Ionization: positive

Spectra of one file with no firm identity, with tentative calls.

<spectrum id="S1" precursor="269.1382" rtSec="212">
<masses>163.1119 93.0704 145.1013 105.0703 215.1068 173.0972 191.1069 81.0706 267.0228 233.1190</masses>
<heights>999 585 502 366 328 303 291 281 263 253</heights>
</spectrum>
Fragment formulas: 215.1068 C14H15O2+, 173.0972 C12H13O+, 163.1119 C11H15O+, 145.1013 C11H13+, 105.0703 C8H9+, 93.0704 C7H9+. Tentative composition C14H21O5+.
Chance of each structure for C14H20O5 [M+H]+: CC1C(=O)OC2OC3(C)CCC4CCCC1C42OO3 (4%); CC1CCC2C(C)C(=O)OC3OC4(C)CC1C32OO4 (3%); 7-(4-acetyloxy-5-oxocyclopenten-1-yl)heptanoic acid, CC(=O)OC1CC=C(CCCCCCC(=O)O)C1=O (3%); none of these (90%)

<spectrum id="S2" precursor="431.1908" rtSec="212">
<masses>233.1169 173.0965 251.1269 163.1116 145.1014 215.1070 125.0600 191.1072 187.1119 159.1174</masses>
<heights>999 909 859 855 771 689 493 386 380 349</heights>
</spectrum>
Assigned ions: 233.1169 C14H17O3+, 173.0965 C12H13O+, 163.1116 C11H15O+, 145.1014 C11H13+. Ion C20H31O10+, likely [M+H]+ of C20H30O10; structure open.

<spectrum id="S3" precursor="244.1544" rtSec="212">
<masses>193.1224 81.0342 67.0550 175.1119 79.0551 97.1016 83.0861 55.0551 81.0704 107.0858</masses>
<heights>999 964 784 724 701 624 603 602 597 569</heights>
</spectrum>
Peaks explained: 97.1016 C7H13+, 83.0861 C6H11+, 81.0342 C5H5O+, 79.0551 C6H7+, 67.0550 C5H7+, 55.0551 C4H7+. Composition C12H22NO4+; not identified further.

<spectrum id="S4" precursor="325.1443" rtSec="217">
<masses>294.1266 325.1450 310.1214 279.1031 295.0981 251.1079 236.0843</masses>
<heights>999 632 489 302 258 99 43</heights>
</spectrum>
Assigned ions: 295.0981 C18H15O4+, 279.1031 C18H15O3+, 251.1079 C17H15O2+. Ion C20H21O4+, likely [M+H]+ of C20H20O4; structure open.

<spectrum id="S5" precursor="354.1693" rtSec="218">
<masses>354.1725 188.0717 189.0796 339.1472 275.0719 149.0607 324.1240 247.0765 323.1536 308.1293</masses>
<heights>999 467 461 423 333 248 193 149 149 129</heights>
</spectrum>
Probably not a sample metabolite as such: calcium adduct ion, CaC15H28N3O4+.

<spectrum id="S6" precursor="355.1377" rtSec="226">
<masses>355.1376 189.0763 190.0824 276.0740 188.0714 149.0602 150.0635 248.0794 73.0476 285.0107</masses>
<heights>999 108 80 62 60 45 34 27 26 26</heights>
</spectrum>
Composition C20H20NO5+; not identified further. What was isolated is the M+1 isotope of that ion.

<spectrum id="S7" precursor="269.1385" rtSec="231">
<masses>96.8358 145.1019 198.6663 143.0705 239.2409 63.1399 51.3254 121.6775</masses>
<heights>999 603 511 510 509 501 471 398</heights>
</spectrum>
Composition C14H21O5+; not identified further. This ion alone may not settle the call. Much of the strong signal is not assigned to this ion.

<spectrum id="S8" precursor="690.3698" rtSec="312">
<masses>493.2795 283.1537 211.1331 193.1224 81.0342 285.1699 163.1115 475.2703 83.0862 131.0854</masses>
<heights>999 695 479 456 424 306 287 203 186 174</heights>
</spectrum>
Fragments: 493.2795 C27H41O8+, 211.1331 C12H19O3+, 193.1224 C12H17O2+, 81.0342 C5H5O+. Tentatively the lipid MGDG 24:5;O4 (C33H52O14, [M+NH4]+).

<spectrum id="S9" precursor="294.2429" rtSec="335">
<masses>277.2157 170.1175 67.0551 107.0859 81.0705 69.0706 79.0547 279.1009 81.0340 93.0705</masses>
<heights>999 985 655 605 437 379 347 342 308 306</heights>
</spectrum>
Composition C18H32NO2+; not identified further.

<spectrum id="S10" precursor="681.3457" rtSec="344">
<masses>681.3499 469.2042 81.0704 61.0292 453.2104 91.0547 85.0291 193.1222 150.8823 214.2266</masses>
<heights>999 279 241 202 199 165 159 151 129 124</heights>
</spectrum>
Fragments: 469.2042 C21H34NaO10+, 453.2104 C21H34NaO9+, 91.0547 C7H7+, 85.0291 C4H5O2+, 81.0704 C6H9+, 61.0292 C2H5O2+. Tentative composition C33H54NaO13+.

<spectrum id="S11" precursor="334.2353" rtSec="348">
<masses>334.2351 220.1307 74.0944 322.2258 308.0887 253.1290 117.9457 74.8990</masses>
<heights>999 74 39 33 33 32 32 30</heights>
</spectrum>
Tentative composition C18H33NNaO3+. A better scan would help confirm this.

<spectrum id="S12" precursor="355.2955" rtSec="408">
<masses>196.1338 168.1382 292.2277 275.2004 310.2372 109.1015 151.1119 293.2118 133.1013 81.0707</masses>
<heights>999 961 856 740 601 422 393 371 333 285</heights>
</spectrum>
Fragment formulas: 196.1338 C11H18NO2+, 168.1382 C10H18NO+. Ion C20H39N2O3+, likely [M+H]+ of C20H38N2O3; structure open.

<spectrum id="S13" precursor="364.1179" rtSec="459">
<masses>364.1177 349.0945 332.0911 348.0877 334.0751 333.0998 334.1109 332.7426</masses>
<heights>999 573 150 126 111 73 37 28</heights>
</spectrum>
Ion C21H18NO5+, likely [M+H]+ of C21H17NO5; structure open. Likely class: Benzophenanthridine alkaloids.
Chance of each structure for C21H17NO5 [M+H]+: Dihydrochelirubine, COc1cc2c(c3c1-c1ccc4cc5c(cc4c1N(C)C3)OCO5)OCO2 (21%); COc1cc2c(c3cc4c(cc13)OCO4)N(C)Cc1c-2ccc2c1OCO2 (4%); none of these (75%)

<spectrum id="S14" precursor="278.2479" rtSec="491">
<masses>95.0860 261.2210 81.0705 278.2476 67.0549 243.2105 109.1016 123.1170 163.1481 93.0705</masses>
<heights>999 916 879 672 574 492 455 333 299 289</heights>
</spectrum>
Fragment formulas: 261.2210 C18H29O+, 243.2105 C18H27+, 109.1016 C8H13+, 95.0860 C7H11+, 81.0705 C6H9+, 67.0549 C5H7+. Likely the lipid FA 18:3 amide (C18H31NO, [M+H]+).

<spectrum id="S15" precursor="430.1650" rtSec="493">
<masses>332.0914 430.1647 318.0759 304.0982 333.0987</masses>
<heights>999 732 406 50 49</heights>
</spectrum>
Peaks explained: 318.0759 C19H12NO4+, 304.0982 C19H14NO3+. Ion C26H24NO5+, likely [M+H]+ of C26H23NO5; structure open.

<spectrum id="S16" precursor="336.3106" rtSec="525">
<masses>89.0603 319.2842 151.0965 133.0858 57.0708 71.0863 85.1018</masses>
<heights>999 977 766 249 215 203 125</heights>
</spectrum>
Main product ions: 319.2842 C18H39O4+, 151.0965 C6H15O4+, 85.1018 C6H13+, 71.0863 C5H11+, 57.0708 C4H9+. Likely Triethylene Glycol Monododecyl Ether, CCCCCCCCCCCCOCCOCCOCCO or a close isomer (C18H38O4, [M+NH4]+). Likely class: Organooxygen compounds.
Chance of each structure for C18H38O4 [M+NH4]+: Triethylene Glycol Monododecyl Ether, CCCCCCCCCCCCOCCOCCOCCO (70%); 2-[2-[2-(10-methylundecoxy)ethoxy]ethoxy]ethanol, CC(C)CCCCCCCCCOCCOCCOCCO (6%); 2-[2-[2-(3-methylundecoxy)ethoxy]ethoxy]ethanol, CCCCCCCCC(C)CCOCCOCCOCCO (5%); 2-[2-[2-(9-methylundecoxy)ethoxy]ethoxy]ethanol, CCC(C)CCCCCCCCOCCOCCOCCO (4%); 2-[2-[2-(5-methylundecoxy)ethoxy]ethoxy]ethanol, CCCCCCC(C)CCCCOCCOCCOCCO (3%); none of these (12%)

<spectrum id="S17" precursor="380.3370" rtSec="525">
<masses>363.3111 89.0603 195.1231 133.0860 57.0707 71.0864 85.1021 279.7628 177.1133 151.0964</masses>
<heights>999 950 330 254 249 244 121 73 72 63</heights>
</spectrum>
Assigned ions: 363.3111 C20H43O5+, 195.1231 C8H19O5+, 151.0964 C6H15O4+, 85.1021 C6H13+, 71.0864 C5H11+, 57.0707 C4H9+. Likely 3,6,9,12-Tetraoxatetracosan-1-ol, CCCCCCCCCCCCOCCOCCOCCOCCO or a close isomer (C20H42O5, [M+NH4]+). Likely class: Organooxygen compounds.
Chance of each structure for C20H42O5 [M+NH4]+: 3,6,9,12-Tetraoxatetracosan-1-ol, CCCCCCCCCCCCOCCOCCOCCOCCO (77%); 2-[2-[2-[2-(5-methylundecoxy)ethoxy]ethoxy]ethoxy]ethanol, CCCCCCC(C)CCCCOCCOCCOCCOCCO (5%); none of these (18%)
